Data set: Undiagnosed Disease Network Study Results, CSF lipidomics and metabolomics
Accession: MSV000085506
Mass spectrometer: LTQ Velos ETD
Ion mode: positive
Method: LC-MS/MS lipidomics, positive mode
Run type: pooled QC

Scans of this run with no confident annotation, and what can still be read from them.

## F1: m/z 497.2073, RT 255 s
497.2022 32 C21H39O9P2+ precursor
479.1967 20
447.1712 123 C20H33O7P2+ loss of CH6O2
441.1357 21
440.1325 33
419.2206 153
417.1600 21
409.1184 38
401.2101 540 C20H34O6P+ loss of CH5O3P
391.1084 70
370.1880 28
363.1579 22
301.1572 380 C15H26O4P+
245.0945 999 C11H18O4P+
241.0634 135 C11H14O4P+
197.0580 510 C6H14O5P+
189.0317 207 C7H10O4P+
167.0472 84 C5H12O4P+
149.0366 61 C5H10O3P+
117.0103 27
101.0597 30
97.0050 173 CH6O3P+
Ion formula probably C21H39O9P2+.

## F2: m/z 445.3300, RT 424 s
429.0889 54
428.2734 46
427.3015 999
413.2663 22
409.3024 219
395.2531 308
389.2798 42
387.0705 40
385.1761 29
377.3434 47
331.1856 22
Ion formula C28H45O4+; adduct and structure open. A better scan would help confirm this. Much of the strong signal is not assigned to this ion.

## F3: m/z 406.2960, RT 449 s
346.2745 24
196.0974 999 C10H14NO3+
179.0707 584 C10H11O3+
147.0446 29
137.0600 66 C8H9O2+
136.0761 883 C8H10NO+
119.0494 28
Likely methyl 3-(4-hydroxyphenyl)-2-(tetradecanoylamino)propanoate, CCCCCCCCCCCCCC(=O)NC(Cc1ccc(O)cc1)C(=O)OC or a close isomer (C24H39NO4, [M+H]+).
Possible structures for C24H39NO4 [M+H]+ (probability): methyl 3-(4-hydroxyphenyl)-2-(tetradecanoylamino)propanoate, CCCCCCCCCCCCCC(=O)NC(Cc1ccc(O)cc1)C(=O)OC (0.72) | CCCCCCC(CCCCCC)C(=O)NC(Cc1ccc(O)cc1)C(=O)OC (0.04) | something else (0.24)

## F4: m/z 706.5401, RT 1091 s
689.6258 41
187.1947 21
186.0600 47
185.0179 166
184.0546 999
Ion formula probably C38H77NO8P+. This ion alone may not settle the call. Much of the strong signal is not assigned to this ion.

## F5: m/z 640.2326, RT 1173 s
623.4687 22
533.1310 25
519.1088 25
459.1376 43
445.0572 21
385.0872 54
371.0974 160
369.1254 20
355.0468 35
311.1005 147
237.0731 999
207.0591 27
Tentative formulas, best first: C32H38N3O9S+ (84% of fragment height). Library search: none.
